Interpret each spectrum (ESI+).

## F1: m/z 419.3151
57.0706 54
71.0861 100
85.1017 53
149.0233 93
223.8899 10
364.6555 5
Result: Ion C26H43O4+, likely [M+H]+ of C26H42O4; structure open. Class: Benzene and substituted derivatives. Estimated probability 0.98. Eluted at 1.0 min.
Fragment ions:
- 57.0706: C4H9+
- 71.0861: C5H11+
- 85.1017: C6H13+
- 149.0233: C8H5O3+
Possible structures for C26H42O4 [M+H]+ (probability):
- Diisononyl phthalate, CC(C)CCCCCCOC(=O)c1ccccc1C(=O)OCCCCCCC(C)C 30%
- Bis(3,5,5-trimethylhexyl) phthalate, CC(CCOC(=O)c1ccccc1C(=O)OCCC(C)CC(C)(C)C)CC(C)(C)C 5%
- bis(2,4-dimethylheptyl) benzene-1,2-dicarboxylate, CCCC(C)CC(C)COC(=O)c1ccccc1C(=O)OCC(C)CC(C)CCC 3%
- none of these 62%

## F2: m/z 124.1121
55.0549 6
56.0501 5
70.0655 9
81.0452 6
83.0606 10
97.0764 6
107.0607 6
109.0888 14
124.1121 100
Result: Best ion formula, uncertain: C8H14N+. Estimated probability 0.73. Eluted at 0.8 min.
Fragment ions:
- 55.0549: C4H7+ (C4H7N lost)
- 56.0501: C3H6N+ (C5H8 lost)
- 70.0655: C4H8N+ (C4H6 lost)
- 124.1121: C8H14N+ (precursor)

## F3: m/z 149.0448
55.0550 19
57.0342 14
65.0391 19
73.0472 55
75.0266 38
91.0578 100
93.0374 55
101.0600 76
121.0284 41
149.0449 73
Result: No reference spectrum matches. Formula: undetermined. By mass alone: 101.0600 C5H9O2+. Eluted at 0.9 min.

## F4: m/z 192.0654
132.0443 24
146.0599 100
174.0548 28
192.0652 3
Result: Likely (2-oxo-2,3-dihydro-1H-indol-3-yl)acetic acid, O=C(O)CC1C(O)=Nc2ccccc21 (C10H9NO3, [M+H]+). Class: Indoles and derivatives. Estimated probability 0.78. Eluted at 0.8 min.
Fragment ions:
- 132.0443: C8H6NO+ from *C1C(O)=Nc2ccccc21
- 146.0599: C9H8NO+ (CH2O2 lost)
- 174.0548: C10H8NO2+ (H2O lost)
- 192.0652: C10H10NO3+ (precursor)
Possible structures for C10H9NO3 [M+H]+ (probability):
- (2-oxo-2,3-dihydro-1H-indol-3-yl)acetic acid, O=C(O)CC1C(O)=Nc2ccccc21 78%
- 4-hydroxy-1,2-dihydroquinoline-2-carboxylic acid, O=C(O)C1C=C(O)c2ccccc2N1 3%
- none of these 19%

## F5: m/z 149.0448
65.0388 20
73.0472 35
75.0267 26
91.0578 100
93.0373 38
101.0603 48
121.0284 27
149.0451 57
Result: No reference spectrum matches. Formula: undetermined. By mass alone: 101.0603 C5H9O2+. Eluted at 0.8 min.

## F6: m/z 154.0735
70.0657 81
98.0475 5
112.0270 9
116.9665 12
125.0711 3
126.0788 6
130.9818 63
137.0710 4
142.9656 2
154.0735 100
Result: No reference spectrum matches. Formula: undetermined. Precursor loses C3H6 to 112.0270. By mass alone: 137.0710 C7H9N2O+. Eluted at 0.8 min.

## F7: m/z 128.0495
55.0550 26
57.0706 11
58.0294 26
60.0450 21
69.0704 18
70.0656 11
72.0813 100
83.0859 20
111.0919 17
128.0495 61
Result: Best ion formula, uncertain: C9H6N+. Another ion of the same compound would help confirm this. Some main peaks are unassigned, so the spectrum may be mixed. Eluted at 1.1 min.

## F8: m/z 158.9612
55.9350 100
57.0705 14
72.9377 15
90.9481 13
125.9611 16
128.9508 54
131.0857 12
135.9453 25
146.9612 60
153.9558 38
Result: Reads as inorganic or metal-containing ion. Estimated probability 0.80. Eluted at 0.9 min.

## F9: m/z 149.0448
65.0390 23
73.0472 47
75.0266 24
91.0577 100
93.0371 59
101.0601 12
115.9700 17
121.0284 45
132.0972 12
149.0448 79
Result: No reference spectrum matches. Formula: undetermined. By mass alone: 101.0601 C5H9O2+. Eluted at 1.0 min.

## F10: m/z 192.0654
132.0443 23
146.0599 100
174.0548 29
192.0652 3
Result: Likely (2-oxo-2,3-dihydro-1H-indol-3-yl)acetic acid, O=C(O)CC1C(O)=Nc2ccccc21 (C10H9NO3, [M+H]+). Class: Indoles and derivatives. Estimated probability 0.78. Eluted at 1.0 min.
Fragment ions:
- 132.0443: C8H6NO+ from *C1C(O)=Nc2ccccc21
- 146.0599: C9H8NO+ (CH2O2 lost)
- 174.0548: C10H8NO2+ (H2O lost)
- 192.0652: C10H10NO3+ (precursor)
Possible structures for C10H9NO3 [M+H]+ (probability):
- (2-oxo-2,3-dihydro-1H-indol-3-yl)acetic acid, O=C(O)CC1C(O)=Nc2ccccc21 78%
- 4-hydroxy-1,2-dihydroquinoline-2-carboxylic acid, O=C(O)C1C=C(O)c2ccccc2N1 3%
- none of these 19%

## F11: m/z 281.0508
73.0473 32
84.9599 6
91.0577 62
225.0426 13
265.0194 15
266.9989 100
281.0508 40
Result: Reads as siloxane background ion. Estimated probability 0.95. Eluted at 1.0 min.

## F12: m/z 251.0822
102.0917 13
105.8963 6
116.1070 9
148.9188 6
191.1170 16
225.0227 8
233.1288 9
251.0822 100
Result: Composition C10H16N2NaO2S+; not identified further. Another ion of the same compound would help confirm this. Eluted at 0.9 min.

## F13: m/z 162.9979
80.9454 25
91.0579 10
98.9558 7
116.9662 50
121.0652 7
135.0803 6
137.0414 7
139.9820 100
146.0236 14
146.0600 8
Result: Reads as inorganic or metal-containing ion. Estimated probability 0.80. Eluted at 1.0 min.

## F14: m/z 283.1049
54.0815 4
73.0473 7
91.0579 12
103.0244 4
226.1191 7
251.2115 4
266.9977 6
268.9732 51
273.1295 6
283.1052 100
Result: Composition C14H16N2NaO3+; not identified further. Another ion of the same compound would help confirm this. Eluted at 0.8 min.

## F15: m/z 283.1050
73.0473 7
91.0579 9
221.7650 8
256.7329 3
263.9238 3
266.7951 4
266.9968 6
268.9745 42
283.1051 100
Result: Composition C14H16N2NaO3+; not identified further. Another ion of the same compound would help confirm this. Eluted at 0.9 min.

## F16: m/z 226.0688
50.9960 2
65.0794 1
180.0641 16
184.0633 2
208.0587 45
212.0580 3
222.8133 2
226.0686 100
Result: Composition C13H9N2O2+; not identified further. What was isolated is the M+1 isotope of that ion. Eluted at 1.1 min.

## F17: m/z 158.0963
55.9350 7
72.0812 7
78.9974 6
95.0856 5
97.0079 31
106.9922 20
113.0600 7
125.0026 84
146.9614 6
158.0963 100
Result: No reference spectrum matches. Formula: undetermined. Eluted at 0.9 min.

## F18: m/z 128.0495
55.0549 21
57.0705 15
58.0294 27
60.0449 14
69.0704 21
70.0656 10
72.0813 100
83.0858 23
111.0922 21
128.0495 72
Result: Best ion formula, uncertain: C9H6N+. Another ion of the same compound would help confirm this. Some main peaks are unassigned, so the spectrum may be mixed. Eluted at 0.8 min.

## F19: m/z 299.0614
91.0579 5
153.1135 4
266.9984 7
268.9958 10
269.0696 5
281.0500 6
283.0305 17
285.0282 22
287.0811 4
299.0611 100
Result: Reads as metal adduct ion. Estimated probability 0.52. Eluted at 1.0 min.

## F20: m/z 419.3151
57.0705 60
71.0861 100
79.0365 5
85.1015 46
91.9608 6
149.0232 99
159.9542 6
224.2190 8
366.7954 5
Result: Ion C26H43O4+, likely [M+H]+ of C26H42O4; structure open. Estimated probability 0.97. Eluted at 1.0 min.
Fragment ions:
- 57.0705: C4H9+
- 71.0861: C5H11+
- 85.1015: C6H13+
- 149.0232: C8H5O3+
Possible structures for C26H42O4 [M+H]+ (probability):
- Diisononyl phthalate, CC(C)CCCCCCOC(=O)c1ccccc1C(=O)OCCCCCCC(C)C 30%
- Bis(3,5,5-trimethylhexyl) phthalate, CC(CCOC(=O)c1ccccc1C(=O)OCCC(C)CC(C)(C)C)CC(C)(C)C 5%
- bis(2,4-dimethylheptyl) benzene-1,2-dicarboxylate, CCCC(C)CC(C)COC(=O)c1ccccc1C(=O)OCC(C)CC(C)CCC 3%
- none of these 62%

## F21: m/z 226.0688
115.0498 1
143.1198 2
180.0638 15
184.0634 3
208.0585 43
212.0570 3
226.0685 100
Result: Composition C13H9N2O2+; not identified further. What was isolated is the M+1 isotope of that ion. Eluted at 1.0 min.

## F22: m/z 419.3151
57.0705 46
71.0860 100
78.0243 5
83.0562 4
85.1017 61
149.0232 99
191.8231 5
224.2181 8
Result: Ion C26H43O4+, likely [M+H]+ of C26H42O4; structure open. Estimated probability 0.98. Eluted at 1.1 min.
Fragment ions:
- 57.0705: C4H9+
- 71.0860: C5H11+
- 85.1017: C6H13+
- 149.0232: C8H5O3+
Possible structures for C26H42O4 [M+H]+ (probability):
- Diisononyl phthalate, CC(C)CCCCCCOC(=O)c1ccccc1C(=O)OCCCCCCC(C)C 30%
- Bis(3,5,5-trimethylhexyl) phthalate, CC(CCOC(=O)c1ccccc1C(=O)OCCC(C)CC(C)(C)C)CC(C)(C)C 5%
- bis(2,4-dimethylheptyl) benzene-1,2-dicarboxylate, CCCC(C)CC(C)COC(=O)c1ccccc1C(=O)OCC(C)CC(C)CCC 3%
- none of these 62%

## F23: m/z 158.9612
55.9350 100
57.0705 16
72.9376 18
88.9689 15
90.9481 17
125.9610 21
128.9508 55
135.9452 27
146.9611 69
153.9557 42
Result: Reads as inorganic or metal-containing ion. Estimated probability 0.80. Eluted at 1.0 min.

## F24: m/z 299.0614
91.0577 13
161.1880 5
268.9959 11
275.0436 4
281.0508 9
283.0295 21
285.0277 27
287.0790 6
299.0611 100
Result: Reads as metal adduct ion. Estimated probability 0.52. Eluted at 1.1 min.

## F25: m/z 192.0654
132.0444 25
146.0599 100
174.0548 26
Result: Likely (2-oxo-2,3-dihydro-1H-indol-3-yl)acetic acid, O=C(O)CC1C(O)=Nc2ccccc21 (C10H9NO3, [M+H]+). Estimated probability 0.77. Eluted at 0.9 min.
Fragment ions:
- 132.0444: C8H6NO+ from *C1C(O)=Nc2ccccc21
- 146.0599: C9H8NO+ (CH2O2 lost)
- 174.0548: C10H8NO2+ (H2O lost)
Possible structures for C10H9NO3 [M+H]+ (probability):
- (2-oxo-2,3-dihydro-1H-indol-3-yl)acetic acid, O=C(O)CC1C(O)=Nc2ccccc21 77%
- 4-hydroxy-1,2-dihydroquinoline-2-carboxylic acid, O=C(O)C1C=C(O)c2ccccc2N1 3%
- none of these 20%

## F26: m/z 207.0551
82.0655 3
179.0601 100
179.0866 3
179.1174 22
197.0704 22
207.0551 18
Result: Likely phenazine-1-carboxylic acid, O=C(O)c1cccc2nc3ccccc3nc12 (C13H8N2O2, [M+H-H2O]+). This scan alone may not settle the call. Estimated probability 0.82. Eluted at 1.1 min.
Fragment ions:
- 179.0601: C12H7N2+ (CO lost)
- 207.0551: C13H7N2O+ (precursor)
Possible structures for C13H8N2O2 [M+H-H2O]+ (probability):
- phenazine-1-carboxylic acid, O=C(O)c1cccc2nc3ccccc3nc12 82%
- none of these 18%

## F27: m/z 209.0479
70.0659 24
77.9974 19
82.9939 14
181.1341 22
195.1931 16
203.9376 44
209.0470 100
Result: Reads as inorganic or metal-containing ion. This scan alone may not settle the call. Estimated probability 0.78. Eluted at 1.0 min.

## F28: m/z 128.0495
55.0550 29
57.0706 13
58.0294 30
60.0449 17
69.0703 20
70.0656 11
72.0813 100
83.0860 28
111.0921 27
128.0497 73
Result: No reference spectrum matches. Formula: undetermined. Eluted at 0.9 min.

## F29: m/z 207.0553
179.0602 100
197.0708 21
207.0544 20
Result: [M+H-H2O]+ of C13H8N2O2; probably phenazine-1-carboxylic acid, O=C(O)c1cccc2nc3ccccc3nc12 or a near isomer. Estimated probability 0.88. Eluted at 0.9 min.
Fragment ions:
- 179.0602: C12H7N2+ (CO lost)
- 207.0544: C13H7N2O+ (precursor)
Possible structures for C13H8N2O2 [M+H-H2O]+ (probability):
- phenazine-1-carboxylic acid, O=C(O)c1cccc2nc3ccccc3nc12 44%
- none of these 56%

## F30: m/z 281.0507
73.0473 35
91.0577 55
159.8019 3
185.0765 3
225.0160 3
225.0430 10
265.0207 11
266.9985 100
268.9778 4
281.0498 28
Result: Reads as siloxane background ion. Estimated probability 0.95. Eluted at 1.1 min.

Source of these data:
Listed for the study as a whole: Pseudomonas fluorescens CHA0, Pseudomonas donghuensis, Pseudomonas chlororaphis
Mass spectrometer: Q Exactive HF
Study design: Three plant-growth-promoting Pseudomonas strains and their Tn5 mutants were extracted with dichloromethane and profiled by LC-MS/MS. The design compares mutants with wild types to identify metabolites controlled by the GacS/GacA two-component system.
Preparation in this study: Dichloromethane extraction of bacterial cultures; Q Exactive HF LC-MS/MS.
Run details: extract: dichloromethane
Data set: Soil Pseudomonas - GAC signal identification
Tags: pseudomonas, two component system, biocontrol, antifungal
